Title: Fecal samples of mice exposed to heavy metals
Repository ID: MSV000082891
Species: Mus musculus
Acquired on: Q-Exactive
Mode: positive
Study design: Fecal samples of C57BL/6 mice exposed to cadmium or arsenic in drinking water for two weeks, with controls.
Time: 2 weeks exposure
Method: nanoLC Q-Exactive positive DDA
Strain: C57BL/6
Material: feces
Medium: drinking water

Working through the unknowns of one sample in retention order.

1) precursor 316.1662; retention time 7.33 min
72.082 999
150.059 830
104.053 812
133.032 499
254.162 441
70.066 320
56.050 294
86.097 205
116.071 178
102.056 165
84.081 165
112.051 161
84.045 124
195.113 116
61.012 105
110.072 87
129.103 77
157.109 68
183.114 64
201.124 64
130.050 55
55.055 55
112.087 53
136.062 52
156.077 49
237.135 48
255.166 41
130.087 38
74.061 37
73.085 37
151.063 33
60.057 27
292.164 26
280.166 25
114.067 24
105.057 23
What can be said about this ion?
Fragments with one fitting formula: 157.109 C6H13N4O+, 130.050 C5H8NO3+, 116.071 C5H10NO2+, 112.087 C5H10N3+, 112.051 C4H6N3O+, 102.056 C4H8NO2+, 86.097 C5H12N+, 84.081 C5H10N+, 84.045 C4H6NO+, 72.082 C4H10N+, 70.066 C4H8N+, 56.050 C3H6N+, 55.055 C4H7+. No confident formula. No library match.

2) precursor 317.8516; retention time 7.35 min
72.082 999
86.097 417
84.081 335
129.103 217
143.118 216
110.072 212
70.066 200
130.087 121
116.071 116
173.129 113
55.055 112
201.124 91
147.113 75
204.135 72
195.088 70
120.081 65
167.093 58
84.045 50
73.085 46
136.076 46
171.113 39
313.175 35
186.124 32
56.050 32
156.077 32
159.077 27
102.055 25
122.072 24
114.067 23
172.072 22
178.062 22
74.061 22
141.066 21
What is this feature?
Fragments with one fitting formula: 116.071 C5H10NO2+, 110.072 C5H8N3+, 86.097 C5H12N+, 84.081 C5H10N+, 84.045 C4H6NO+, 72.082 C4H10N+, 70.066 C4H8N+, 55.055 C4H7+. No confident formula. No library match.

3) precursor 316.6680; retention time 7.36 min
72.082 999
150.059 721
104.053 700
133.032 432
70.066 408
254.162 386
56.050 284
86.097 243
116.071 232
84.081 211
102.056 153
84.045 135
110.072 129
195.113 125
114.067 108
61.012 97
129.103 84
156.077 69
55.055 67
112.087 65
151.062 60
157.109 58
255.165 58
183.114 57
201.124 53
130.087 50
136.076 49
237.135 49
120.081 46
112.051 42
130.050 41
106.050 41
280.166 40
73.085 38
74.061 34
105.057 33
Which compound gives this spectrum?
Fragments with one fitting formula: 116.071 C5H10NO2+, 114.067 C4H8N3O+, 112.087 C5H10N3+, 110.072 C5H8N3+, 102.056 C4H8NO2+, 86.097 C5H12N+, 84.081 C5H10N+, 84.045 C4H6NO+, 72.082 C4H10N+, 70.066 C4H8N+, 56.050 C3H6N+, 55.055 C4H7+. No confident formula. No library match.

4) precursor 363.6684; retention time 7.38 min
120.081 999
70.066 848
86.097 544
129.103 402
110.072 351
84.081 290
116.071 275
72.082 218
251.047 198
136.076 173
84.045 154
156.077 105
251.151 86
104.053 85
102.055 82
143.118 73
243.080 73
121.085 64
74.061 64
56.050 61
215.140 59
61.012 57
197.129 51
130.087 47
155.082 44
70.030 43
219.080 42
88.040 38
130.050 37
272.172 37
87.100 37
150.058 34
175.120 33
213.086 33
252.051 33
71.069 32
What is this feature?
Fragments with one fitting formula: 156.077 C6H10N3O2+, 120.081 C8H10N+, 116.071 C5H10NO2+, 102.055 C4H8NO2+, 86.097 C5H12N+, 84.081 C5H10N+, 84.045 C4H6NO+, 74.061 C3H8NO+, 72.082 C4H10N+, 70.066 C4H8N+, 56.050 C3H6N+. No confident formula. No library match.

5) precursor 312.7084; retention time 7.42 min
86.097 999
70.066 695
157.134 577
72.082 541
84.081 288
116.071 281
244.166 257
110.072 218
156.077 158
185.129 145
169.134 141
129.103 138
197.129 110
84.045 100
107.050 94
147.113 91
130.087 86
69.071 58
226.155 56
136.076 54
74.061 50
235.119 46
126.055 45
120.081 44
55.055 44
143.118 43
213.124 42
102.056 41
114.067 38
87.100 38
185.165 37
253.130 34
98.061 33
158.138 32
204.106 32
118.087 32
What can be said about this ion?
Fragments with one fitting formula: 110.072 C5H8N3+, 107.050 C7H7O+, 86.097 C5H12N+, 84.081 C5H10N+, 84.045 C4H6NO+, 74.061 C3H8NO+, 72.082 C4H10N+, 70.066 C4H8N+, 69.071 C5H9+. No confident formula. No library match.

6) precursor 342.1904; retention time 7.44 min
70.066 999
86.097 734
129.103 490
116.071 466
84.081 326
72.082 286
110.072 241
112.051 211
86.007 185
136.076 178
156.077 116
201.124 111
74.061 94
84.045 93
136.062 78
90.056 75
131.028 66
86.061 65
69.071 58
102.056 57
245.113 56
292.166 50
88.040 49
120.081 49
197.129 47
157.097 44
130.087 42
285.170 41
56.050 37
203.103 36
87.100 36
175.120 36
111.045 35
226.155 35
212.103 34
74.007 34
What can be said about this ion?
Fragments with one fitting formula: 156.077 C6H10N3O2+, 116.071 C5H10NO2+, 112.051 C4H6N3O+, 110.072 C5H8N3+, 102.056 C4H8NO2+, 90.056 C3H8NO2+, 86.097 C5H12N+, 86.061 C4H8NO+, 84.081 C5H10N+, 84.045 C4H6NO+, 74.061 C3H8NO+, 72.082 C4H10N+, 70.066 C4H8N+, 69.071 C5H9+. No confident formula. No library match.

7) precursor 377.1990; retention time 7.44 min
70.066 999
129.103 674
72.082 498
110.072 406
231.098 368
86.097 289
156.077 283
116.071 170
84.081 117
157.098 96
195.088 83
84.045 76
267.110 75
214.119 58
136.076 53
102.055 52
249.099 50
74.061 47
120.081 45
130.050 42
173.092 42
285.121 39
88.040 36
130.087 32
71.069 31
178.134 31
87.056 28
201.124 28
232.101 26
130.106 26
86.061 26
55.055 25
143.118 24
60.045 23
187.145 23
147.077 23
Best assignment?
Fragments with one fitting formula: 156.077 C6H10N3O2+, 116.071 C5H10NO2+, 110.072 C5H8N3+, 102.055 C4H8NO2+, 86.097 C5H12N+, 84.081 C5H10N+, 84.045 C4H6NO+, 72.082 C4H10N+, 70.066 C4H8N+. No confident formula. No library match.

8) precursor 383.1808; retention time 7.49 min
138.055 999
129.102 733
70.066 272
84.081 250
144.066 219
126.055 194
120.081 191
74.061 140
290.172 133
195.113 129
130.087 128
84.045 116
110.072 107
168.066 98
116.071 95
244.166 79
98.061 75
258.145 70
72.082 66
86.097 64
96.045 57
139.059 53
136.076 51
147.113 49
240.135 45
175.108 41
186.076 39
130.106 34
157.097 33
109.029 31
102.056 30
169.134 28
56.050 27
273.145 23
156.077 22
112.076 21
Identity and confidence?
Fragments with one fitting formula: 144.066 C6H10NO3+, 120.081 C8H10N+, 116.071 C5H10NO2+, 110.072 C5H8N3+, 98.061 C5H8NO+, 96.045 C5H6NO+, 86.097 C5H12N+, 84.081 C5H10N+, 84.045 C4H6NO+, 74.061 C3H8NO+, 72.082 C4H10N+, 70.066 C4H8N+. No confident formula. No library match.

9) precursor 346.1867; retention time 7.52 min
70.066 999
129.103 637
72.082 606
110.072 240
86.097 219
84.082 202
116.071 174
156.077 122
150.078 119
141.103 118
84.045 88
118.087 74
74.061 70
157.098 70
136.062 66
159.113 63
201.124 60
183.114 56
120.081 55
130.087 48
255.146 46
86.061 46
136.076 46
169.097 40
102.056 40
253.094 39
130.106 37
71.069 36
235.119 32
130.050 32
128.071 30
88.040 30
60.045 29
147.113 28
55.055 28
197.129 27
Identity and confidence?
Fragments with one fitting formula: 156.077 C6H10N3O2+, 120.081 C8H10N+, 118.087 C5H12NO2+, 116.071 C5H10NO2+, 86.097 C5H12N+, 84.082 C5H10N+, 84.045 C4H6NO+, 74.061 C3H8NO+, 72.082 C4H10N+, 70.066 C4H8N+. No confident formula. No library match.

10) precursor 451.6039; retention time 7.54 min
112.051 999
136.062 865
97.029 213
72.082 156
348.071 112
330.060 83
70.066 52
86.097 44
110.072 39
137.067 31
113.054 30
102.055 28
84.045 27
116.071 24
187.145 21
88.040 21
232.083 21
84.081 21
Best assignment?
Fragments with one fitting formula: 112.051 C4H6N3O+, 97.029 C5H5O2+, 72.082 C4H10N+, 70.066 C4H8N+. No confident formula. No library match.

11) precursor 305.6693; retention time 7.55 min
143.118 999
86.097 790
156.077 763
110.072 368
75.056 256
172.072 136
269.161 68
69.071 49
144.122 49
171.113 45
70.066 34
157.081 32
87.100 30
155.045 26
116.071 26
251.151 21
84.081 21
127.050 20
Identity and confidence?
Fragments with one fitting formula: 86.097 C5H12N+, 75.056 C2H7N2O+. No confident formula. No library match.

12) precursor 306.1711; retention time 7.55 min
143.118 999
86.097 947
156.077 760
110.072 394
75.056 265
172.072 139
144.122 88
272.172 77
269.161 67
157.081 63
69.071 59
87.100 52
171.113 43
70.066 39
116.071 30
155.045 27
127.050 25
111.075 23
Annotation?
Fragments with one fitting formula: 156.077 C6H10N3O2+, 110.072 C5H8N3+, 86.097 C5H12N+, 75.056 C2H7N2O+, 69.071 C5H9+. No confident formula. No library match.

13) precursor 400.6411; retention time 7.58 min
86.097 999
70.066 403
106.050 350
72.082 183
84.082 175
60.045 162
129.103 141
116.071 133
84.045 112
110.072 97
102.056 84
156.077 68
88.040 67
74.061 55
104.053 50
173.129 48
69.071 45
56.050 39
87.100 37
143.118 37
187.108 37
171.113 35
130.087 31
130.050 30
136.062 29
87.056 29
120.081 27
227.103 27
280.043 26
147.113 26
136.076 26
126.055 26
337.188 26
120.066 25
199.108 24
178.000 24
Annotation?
Fragments with one fitting formula: 156.077 C6H10N3O2+, 116.071 C5H10NO2+, 106.050 C3H8NO3+, 102.056 C4H8NO2+, 88.040 C3H6NO2+, 86.097 C5H12N+, 84.082 C5H10N+, 84.045 C4H6NO+, 74.061 C3H8NO+, 72.082 C4H10N+, 70.066 C4H8N+, 60.045 C2H6NO+. No confident formula. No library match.

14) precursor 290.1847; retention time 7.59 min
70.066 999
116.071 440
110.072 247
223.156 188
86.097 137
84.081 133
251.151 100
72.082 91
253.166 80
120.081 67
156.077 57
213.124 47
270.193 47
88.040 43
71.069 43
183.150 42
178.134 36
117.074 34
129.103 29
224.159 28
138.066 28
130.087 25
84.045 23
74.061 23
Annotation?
Fragments with one fitting formula: 156.077 C6H10N3O2+, 120.081 C8H10N+, 116.071 C5H10NO2+, 110.072 C5H8N3+, 86.097 C5H12N+, 84.081 C5H10N+, 72.082 C4H10N+, 70.066 C4H8N+. No confident formula. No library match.

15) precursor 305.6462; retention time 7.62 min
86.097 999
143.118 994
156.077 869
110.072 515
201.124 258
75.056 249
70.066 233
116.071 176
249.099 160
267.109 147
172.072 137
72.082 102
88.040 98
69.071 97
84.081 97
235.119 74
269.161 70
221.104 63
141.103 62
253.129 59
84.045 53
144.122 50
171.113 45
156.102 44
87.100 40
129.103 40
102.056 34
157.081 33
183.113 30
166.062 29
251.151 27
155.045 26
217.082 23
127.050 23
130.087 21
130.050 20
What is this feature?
Fragments with one fitting formula: 88.040 C3H6NO2+, 86.097 C5H12N+, 84.081 C5H10N+, 84.045 C4H6NO+, 75.056 C2H7N2O+, 72.082 C4H10N+, 70.066 C4H8N+, 69.071 C5H9+. No confident formula. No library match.

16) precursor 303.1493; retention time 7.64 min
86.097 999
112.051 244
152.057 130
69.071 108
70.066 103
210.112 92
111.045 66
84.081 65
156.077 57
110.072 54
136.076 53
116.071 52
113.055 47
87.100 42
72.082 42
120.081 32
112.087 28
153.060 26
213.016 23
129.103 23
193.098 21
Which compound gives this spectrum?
Fragments with one fitting formula: 156.077 C6H10N3O2+, 116.071 C5H10NO2+, 111.045 C6H7O2+, 110.072 C5H8N3+, 86.097 C5H12N+, 84.081 C5H10N+, 70.066 C4H8N+, 69.071 C5H9+. Tentative formulas, best first: C12H23N4O3S+ (81% of fragment height). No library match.
